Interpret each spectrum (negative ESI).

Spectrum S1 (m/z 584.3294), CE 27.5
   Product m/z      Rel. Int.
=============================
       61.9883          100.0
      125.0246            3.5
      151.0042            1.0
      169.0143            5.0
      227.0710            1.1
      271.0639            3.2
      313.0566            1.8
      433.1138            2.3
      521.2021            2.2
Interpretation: Tentative formulas, best first: C26H50NO13-, score 0.87.

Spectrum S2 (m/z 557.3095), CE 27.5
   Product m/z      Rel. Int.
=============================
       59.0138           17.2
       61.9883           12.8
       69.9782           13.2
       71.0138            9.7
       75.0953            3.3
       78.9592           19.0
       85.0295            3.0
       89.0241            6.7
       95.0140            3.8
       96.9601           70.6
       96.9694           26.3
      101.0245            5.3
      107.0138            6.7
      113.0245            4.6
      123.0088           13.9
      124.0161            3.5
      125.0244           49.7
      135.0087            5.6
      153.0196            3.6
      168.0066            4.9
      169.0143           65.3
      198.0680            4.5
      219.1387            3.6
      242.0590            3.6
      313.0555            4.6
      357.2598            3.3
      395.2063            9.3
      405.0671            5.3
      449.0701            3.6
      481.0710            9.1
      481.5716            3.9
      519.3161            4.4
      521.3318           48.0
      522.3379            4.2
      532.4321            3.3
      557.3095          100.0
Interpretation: By mass alone: 125.0244 C6H5O3-, 113.0245 C5H5O3-, 101.0245 C4H5O3-, 95.0140 C5H3O2-, 89.0241 C3H5O3-, 71.0138 C3H3O2-, 59.0138 C2H3O2-.

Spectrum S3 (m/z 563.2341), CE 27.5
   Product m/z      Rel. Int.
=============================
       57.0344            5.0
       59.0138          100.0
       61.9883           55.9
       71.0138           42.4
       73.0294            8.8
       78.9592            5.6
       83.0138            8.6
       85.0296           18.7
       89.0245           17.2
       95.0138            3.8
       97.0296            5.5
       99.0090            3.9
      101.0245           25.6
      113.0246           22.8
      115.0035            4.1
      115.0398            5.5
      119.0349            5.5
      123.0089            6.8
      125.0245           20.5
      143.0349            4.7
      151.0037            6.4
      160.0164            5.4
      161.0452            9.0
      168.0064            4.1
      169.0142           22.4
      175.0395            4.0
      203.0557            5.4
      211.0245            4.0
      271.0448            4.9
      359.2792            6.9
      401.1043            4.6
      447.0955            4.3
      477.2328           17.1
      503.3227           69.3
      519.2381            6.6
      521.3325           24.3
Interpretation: Tentative composition C25H39O14-.
Peak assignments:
  57.0344: C3H5O-
  59.0138: C2H3O2-
  71.0138: C3H3O2-
  73.0294: C3H5O2-
  83.0138: C4H3O2-
  85.0296: C4H5O2-
  89.0245: C3H5O3-
  97.0296: C5H5O2-
  101.0245: C4H5O3-
  113.0246: C5H5O3-
  115.0035: C4H3O4-
  115.0398: C5H7O3-
  119.0349: C4H7O4-
  125.0245: C6H5O3-
  143.0349: C6H7O4-
  161.0452: C6H9O5-
  169.0142: C7H5O5-
  175.0395: C10H7O3-
  203.0557: C8H11O6-
  211.0245: C9H7O6-

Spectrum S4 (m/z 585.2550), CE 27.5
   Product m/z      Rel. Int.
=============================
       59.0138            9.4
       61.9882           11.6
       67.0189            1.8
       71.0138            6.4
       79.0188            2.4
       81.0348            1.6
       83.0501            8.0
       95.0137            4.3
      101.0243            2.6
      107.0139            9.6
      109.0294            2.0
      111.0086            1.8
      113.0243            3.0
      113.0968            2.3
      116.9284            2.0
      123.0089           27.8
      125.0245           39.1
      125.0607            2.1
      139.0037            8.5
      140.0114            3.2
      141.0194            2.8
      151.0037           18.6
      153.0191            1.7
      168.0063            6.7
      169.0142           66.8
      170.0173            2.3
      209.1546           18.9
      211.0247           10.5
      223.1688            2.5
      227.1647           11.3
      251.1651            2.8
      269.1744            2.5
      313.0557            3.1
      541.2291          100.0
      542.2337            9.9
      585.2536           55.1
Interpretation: Tentative composition C28H41O13-.
Peak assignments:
  59.0138: C2H3O2-
  71.0138: C3H3O2-
  83.0501: C5H7O-
  95.0137: C5H3O2-
  125.0245: C6H5O3-
  169.0142: C7H5O5-
  209.1546: C13H21O2-
  211.0247: C9H7O6-
  227.1647: C13H23O3-
  541.2291: C26H37O12- loss of C2H4O
  585.2536: precursor

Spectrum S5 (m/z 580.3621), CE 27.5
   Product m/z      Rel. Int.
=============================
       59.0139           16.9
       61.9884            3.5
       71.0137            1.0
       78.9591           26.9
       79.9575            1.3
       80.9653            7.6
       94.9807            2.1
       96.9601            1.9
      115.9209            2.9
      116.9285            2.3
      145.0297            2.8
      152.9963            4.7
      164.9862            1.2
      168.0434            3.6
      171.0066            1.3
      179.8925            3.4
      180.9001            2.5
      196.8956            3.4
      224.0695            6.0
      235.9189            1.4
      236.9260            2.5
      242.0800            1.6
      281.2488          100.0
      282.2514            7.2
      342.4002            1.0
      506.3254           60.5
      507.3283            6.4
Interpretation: Tentatively the lipid LPC 18:1 (C26H52NO7P, [M+CH3COO]-).
Peak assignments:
  59.0139: C2H3O2-
  78.9591: O3P-
  152.9963: C3H6O5P-
  224.0695: C7H15NO5P-
  281.2488: C18H33O2-
  506.3254: C25H49NO7P- loss of C3H6O2

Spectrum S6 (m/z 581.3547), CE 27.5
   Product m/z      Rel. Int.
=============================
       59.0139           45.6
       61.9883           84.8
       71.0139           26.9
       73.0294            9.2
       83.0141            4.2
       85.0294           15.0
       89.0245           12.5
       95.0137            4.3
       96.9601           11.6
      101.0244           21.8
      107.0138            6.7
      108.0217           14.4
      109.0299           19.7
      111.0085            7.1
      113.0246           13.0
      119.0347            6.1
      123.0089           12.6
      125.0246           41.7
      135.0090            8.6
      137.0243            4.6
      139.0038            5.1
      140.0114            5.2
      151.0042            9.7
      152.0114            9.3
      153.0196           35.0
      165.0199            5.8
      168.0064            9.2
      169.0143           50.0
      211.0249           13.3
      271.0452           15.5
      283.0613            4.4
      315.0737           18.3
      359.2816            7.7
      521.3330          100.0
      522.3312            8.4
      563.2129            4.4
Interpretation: Mass differences fit C2H4O2 to 521.3330. By mass alone: 125.0246 C6H5O3-, 113.0246 C5H5O3-, 111.0085 C5H3O3-, 109.0299 C6H5O2-, 101.0244 C4H5O3-, 89.0245 C3H5O3-, 85.0294 C4H5O2-, 73.0294 C3H5O2-, 71.0139 C3H3O2-, 59.0139 C2H3O2-.

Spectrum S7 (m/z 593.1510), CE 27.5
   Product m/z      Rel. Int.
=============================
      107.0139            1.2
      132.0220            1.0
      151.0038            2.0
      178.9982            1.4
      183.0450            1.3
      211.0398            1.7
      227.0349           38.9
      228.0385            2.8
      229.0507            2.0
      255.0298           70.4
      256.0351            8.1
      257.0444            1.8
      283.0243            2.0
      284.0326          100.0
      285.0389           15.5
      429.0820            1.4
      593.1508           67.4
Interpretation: Tentatively kaempferol-3-O-rutinoside, CC1OC(OCC2OC(Oc3c(-c4ccc(O)cc4)oc4cc(O)cc(O)c4c3=O)C(O)C(O)C2O)C(O)C(O)C1O or a related isomer (C27H30O15, [M-H]-). Class: Flavonoids.
Peak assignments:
  227.0349: C13H7O4-
  284.0326: C15H8O6-•
  593.1508: precursor
Possible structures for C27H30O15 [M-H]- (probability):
  kaempferol-3-O-rutinoside, CC1OC(OCC2OC(Oc3c(-c4ccc(O)cc4)oc4cc(O)cc(O)c4c3=O)C(O)C(O)C2O)C(O)C(O)C1O: 66%
  Kaempferol-3-O-glucoside-3''-rhamnoside, CC1OC(OC2C(O)C(CO)OC(Oc3c(-c4ccc(O)cc4)oc4cc(O)cc(O)c4c3=O)C2O)C(O)C(O)C1O: 3%
  Kaempferol-7-O-neohesperidoside, CC1OC(OC2C(Oc3c(-c4ccc(O)cc4)oc4cc(O)cc(O)c4c3=O)OC(CO)C(O)C2O)C(O)C(O)C1O: 3%
  not listed: 28%

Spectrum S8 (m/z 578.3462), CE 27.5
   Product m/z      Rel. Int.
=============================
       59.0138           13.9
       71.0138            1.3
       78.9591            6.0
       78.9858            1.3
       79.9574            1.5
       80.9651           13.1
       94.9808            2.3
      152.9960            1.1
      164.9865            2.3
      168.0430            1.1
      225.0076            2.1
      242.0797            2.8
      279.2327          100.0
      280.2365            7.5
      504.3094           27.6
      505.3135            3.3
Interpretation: Likely the lipid LPC 18:2 (C26H50NO7P, [M+CH3COO]-).
Peak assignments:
  59.0138: C2H3O2-
  78.9591: O3P-
  279.2327: C18H31O2-
  504.3094: C25H47NO7P- loss of C3H6O2

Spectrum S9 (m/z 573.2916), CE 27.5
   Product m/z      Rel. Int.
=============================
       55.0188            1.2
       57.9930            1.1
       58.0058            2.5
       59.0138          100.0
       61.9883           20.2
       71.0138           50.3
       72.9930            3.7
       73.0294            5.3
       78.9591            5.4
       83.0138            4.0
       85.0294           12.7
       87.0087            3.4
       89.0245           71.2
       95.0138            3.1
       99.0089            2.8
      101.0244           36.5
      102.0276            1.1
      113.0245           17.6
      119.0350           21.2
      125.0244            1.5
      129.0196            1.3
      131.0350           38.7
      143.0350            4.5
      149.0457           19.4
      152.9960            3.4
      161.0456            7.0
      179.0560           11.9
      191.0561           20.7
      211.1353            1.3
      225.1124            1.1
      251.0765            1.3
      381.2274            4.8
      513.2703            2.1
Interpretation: Tentative composition C28H45O12-.
Peak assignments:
  59.0138: C2H3O2-
  71.0138: C3H3O2-
  73.0294: C3H5O2-
  83.0138: C4H3O2-
  85.0294: C4H5O2-
  89.0245: C3H5O3-
  101.0244: C4H5O3-
  113.0245: C5H5O3-
  119.0350: C4H7O4-
  131.0350: C5H7O4-
  143.0350: C6H7O4-
  149.0457: C5H9O5-
  161.0456: C6H9O5-
  179.0560: C6H11O6-
  191.0561: C7H11O6-

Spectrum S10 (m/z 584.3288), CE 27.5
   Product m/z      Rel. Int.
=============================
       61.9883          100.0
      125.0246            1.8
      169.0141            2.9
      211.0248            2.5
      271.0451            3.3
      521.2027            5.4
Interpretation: Tentative formulas, best first: C30H52NO6P2-, score 0.22.

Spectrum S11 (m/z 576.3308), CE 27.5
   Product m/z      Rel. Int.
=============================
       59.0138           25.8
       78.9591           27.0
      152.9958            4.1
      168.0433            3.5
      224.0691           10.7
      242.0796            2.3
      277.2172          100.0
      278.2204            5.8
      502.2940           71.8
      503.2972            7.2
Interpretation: C28H51NO9P-; most likely C26H48NO7P as [M+CH3COO]-. No structure assigned. Class: Glycerophospholipids.
Peak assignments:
  59.0138: C2H3O2-
  78.9591: O3P-
  152.9958: C3H6O5P-
  224.0691: C7H15NO5P-
  277.2172: C18H29O2-
  502.2940: C25H45NO7P- loss of C3H6O2

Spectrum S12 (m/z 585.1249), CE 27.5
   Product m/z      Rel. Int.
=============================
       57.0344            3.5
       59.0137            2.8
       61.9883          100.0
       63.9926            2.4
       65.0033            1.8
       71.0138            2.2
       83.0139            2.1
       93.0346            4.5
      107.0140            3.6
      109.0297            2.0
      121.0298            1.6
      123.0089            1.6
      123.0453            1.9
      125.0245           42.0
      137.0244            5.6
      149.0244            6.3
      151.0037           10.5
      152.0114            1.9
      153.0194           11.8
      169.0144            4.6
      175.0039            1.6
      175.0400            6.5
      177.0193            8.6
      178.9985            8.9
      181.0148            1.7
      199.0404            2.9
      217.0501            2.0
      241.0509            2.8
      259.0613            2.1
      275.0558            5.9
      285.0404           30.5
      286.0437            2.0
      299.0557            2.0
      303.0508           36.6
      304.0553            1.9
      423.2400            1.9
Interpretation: Ion formula C28H25O14-; adduct and structure open. Class: Flavonoids.
Peak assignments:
  93.0346: C6H5O-
  125.0245: C6H5O3-
  137.0244: C7H5O3-
  149.0244: C8H5O3-
  153.0194: C7H5O4-
  169.0144: C7H5O5-
  175.0400: C10H7O3-
  177.0193: C9H5O4-
  275.0558: C14H11O6-
  285.0404: C15H9O6-
  303.0508: C15H11O7-

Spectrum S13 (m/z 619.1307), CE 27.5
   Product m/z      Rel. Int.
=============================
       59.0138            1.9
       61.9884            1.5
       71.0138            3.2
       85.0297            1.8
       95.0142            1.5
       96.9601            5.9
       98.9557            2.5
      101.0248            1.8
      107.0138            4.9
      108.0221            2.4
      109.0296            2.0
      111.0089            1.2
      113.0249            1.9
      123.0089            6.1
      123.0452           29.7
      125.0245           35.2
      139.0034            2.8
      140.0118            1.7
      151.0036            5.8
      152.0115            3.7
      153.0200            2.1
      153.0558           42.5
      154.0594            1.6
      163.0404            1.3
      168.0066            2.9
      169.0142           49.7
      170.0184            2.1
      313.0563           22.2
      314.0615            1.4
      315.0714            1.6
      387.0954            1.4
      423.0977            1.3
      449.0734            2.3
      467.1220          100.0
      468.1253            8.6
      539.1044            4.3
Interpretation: C28H27O16-; most likely C28H28O16 as [M-H]-. No structure assigned.
Peak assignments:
  123.0452: C7H7O2-
  125.0245: C6H5O3-
  153.0558: C8H9O3-
  169.0142: C7H5O5-
  313.0563: C13H13O9-
  539.1044: C23H23O15- loss of C5H4O

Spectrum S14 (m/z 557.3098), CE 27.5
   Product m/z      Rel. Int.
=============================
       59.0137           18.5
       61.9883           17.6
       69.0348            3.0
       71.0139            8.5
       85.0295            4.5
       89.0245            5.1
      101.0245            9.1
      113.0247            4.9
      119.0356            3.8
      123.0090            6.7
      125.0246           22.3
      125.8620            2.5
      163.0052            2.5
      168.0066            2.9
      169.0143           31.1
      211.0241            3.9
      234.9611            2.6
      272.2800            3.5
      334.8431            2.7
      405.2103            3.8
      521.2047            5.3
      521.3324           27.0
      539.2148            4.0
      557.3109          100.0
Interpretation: Tentative composition C26H50ClO10-.
Peak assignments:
  59.0137: C2H3O2-
  69.0348: C4H5O-
  71.0139: C3H3O2-
  85.0295: C4H5O2-
  89.0245: C3H5O3-
  101.0245: C4H5O3-
  113.0247: C5H5O3-
  119.0356: C4H7O4-
  125.0246: C6H5O3-
  169.0143: C7H5O5-
  521.3324: C26H49O10- loss of HCl
  557.3109: precursor

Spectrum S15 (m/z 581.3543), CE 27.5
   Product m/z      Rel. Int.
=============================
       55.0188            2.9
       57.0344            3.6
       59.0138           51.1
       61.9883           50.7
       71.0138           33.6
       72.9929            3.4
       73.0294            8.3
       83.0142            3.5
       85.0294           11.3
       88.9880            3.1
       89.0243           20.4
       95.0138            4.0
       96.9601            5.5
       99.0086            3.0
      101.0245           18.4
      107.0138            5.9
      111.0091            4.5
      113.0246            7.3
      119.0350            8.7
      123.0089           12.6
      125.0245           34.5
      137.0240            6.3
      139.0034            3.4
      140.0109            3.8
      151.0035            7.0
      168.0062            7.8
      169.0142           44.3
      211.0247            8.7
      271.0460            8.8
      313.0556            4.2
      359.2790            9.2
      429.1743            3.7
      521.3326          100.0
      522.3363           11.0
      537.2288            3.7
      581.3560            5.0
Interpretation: Tentative composition C28H53O12-.
Peak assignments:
  59.0138: C2H3O2-
  71.0138: C3H3O2-
  73.0294: C3H5O2-
  85.0294: C4H5O2-
  89.0243: C3H5O3-
  95.0138: C5H3O2-
  101.0245: C4H5O3-
  111.0091: C5H3O3-
  113.0246: C5H5O3-
  119.0350: C4H7O4-
  125.0245: C6H5O3-
  137.0240: C7H5O3-
  169.0142: C7H5O5-
  211.0247: C9H7O6-
  271.0460: C11H11O8-
  521.3326: C26H49O10- loss of C2H4O2
  581.3560: precursor

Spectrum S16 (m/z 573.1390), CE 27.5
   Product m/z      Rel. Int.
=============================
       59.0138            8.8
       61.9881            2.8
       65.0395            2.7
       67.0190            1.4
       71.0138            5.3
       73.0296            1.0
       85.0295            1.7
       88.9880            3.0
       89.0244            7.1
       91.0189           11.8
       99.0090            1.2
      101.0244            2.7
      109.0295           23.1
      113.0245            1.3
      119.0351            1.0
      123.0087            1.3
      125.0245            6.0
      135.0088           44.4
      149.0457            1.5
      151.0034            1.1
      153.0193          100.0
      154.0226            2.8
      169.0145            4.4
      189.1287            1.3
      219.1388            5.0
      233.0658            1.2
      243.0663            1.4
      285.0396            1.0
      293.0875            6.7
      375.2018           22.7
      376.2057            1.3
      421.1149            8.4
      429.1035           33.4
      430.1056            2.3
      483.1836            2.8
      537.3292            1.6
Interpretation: Tentatively O=C(OCc1ccccc1)c1c(O)cccc1OC1OC(COC2OCC(O)(CO)C2O)C(O)C(O)C1O or a related isomer (C25H30O13, [M+Cl]-).
Peak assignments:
  59.0138: C2H3O2-
  71.0138: C3H3O2-
  89.0244: C3H5O3-
  109.0295: C6H5O2-
  125.0245: C6H5O3-
  153.0193: C7H5O4-
  169.0145: C7H5O5-
  219.1388: C14H19O2-
  293.0875: C11H17O9-
  421.1149: C20H21O10-
  429.1035: C18H21O12-
Possible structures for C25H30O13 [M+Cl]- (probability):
  O=C(OCc1ccccc1)c1c(O)cccc1OC1OC(COC2OCC(O)(CO)C2O)C(O)C(O)C1O: 35%
  O=C(OCc1ccccc1)c1c(O)cccc1OC1OC(CO)C(O)C(O)C1OC1OCC(O)(CO)C1O: 6%
  not listed: 59%

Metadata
Species named by the depositors: Toxicodendron succedaneum
Mass spectrometer: Q Exactive
Study: Reference metabolome of Toxicodendron succedaneum, several tissues, redundant spectra removed
